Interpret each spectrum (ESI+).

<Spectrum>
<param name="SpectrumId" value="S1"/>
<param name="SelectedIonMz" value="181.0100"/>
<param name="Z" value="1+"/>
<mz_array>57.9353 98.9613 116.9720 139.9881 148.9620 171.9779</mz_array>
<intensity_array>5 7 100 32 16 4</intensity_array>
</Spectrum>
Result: Reads as inorganic or metal-containing ion. Eluted at 8.9 min.

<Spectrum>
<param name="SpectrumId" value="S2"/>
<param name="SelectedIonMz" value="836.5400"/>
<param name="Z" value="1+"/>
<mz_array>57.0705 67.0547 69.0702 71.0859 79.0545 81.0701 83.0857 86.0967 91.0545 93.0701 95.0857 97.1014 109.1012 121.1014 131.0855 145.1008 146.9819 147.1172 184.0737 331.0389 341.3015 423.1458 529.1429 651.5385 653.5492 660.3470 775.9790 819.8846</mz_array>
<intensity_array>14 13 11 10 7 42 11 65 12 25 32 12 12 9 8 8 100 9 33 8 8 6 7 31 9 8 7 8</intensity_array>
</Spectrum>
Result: Tentative composition C46H79NO10P+. This scan alone may not settle the call. Eluted at 9.0 min.
Fragment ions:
  57.0705 C4H9+
  67.0547 C5H7+
  69.0702 C5H9+
  71.0859 C5H11+
  79.0545 C6H7+
  81.0701 C6H9+
  83.0857 C6H11+
  86.0967 C5H12N+
  91.0545 C7H7+
  93.0701 C7H9+
  95.0857 C7H11+
  97.1014 C7H13+
  109.1012 C8H13+
  121.1014 C9H13+
  131.0855 C10H11+
  145.1008 C11H13+
  147.1172 C11H15+
  184.0737 C5H15NO4P+
  423.1458 C24H23O7+
  653.5492 C43H73O4+

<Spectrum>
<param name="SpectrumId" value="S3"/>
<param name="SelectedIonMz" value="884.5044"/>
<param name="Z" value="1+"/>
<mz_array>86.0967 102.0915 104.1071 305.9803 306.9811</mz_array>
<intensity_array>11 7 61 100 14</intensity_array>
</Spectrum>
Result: Formula: undetermined. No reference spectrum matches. Eluted at 8.8 min.

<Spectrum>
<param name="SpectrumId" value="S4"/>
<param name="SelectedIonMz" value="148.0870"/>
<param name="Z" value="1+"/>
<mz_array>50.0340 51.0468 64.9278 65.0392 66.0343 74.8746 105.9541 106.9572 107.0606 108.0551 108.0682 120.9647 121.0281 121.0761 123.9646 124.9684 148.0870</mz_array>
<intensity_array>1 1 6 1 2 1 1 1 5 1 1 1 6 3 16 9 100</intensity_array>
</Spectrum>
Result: Tentative composition C8H10N3+. Eluted at 9.0 min.

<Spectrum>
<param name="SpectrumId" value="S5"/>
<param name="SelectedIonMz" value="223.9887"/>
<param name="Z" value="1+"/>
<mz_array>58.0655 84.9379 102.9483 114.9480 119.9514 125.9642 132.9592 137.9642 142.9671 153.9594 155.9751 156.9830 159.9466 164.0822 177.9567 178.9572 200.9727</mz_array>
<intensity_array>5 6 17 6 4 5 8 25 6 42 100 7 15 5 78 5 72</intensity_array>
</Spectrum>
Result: Reads as inorganic or metal-containing ion. Eluted at 8.8 min.

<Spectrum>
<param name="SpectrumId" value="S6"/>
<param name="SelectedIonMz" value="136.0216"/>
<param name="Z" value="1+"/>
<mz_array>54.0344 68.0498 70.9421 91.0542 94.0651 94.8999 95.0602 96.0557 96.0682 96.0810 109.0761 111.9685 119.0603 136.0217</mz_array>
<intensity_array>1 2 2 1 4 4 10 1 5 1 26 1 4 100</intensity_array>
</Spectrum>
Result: Formula: undetermined. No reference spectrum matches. Eluted at 9.0 min.

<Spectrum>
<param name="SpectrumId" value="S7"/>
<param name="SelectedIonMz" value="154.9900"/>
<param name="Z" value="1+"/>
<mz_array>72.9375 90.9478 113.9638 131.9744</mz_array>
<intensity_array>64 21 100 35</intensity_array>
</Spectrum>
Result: Reads as inorganic or metal-containing ion. Eluted at 9.0 min.

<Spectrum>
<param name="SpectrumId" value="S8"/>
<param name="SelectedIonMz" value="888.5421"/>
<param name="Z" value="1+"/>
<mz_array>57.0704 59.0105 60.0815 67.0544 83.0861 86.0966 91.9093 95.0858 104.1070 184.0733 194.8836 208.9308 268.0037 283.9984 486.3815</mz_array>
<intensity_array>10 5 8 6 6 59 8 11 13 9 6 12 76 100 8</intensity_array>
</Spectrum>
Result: Formula: undetermined. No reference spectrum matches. Eluted at 9.0 min.

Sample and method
Organism or sample type: Mus musculus
Instrument: Q Exactive
Preparation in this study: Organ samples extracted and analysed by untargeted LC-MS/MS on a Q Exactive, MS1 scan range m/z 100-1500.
Run details: sex: female
Title: ABX 3D Mouse Plates 22-28
